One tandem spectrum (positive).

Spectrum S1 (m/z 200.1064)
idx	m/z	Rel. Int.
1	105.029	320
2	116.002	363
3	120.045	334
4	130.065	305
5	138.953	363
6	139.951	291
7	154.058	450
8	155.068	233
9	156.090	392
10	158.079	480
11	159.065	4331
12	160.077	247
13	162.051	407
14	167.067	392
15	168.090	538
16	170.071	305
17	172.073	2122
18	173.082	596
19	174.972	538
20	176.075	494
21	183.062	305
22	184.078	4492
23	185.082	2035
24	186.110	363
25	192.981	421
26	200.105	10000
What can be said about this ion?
Ion formula C13H14NO+; adduct and structure open. This scan alone may not settle the call. Retention 2.8 min.

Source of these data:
Sample origin: Pseudomonas aeruginosa
Instrument: microTOF LC
Extract: ethyl acetate/methanol
Genotype: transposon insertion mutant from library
Strain: PA14
Dataset: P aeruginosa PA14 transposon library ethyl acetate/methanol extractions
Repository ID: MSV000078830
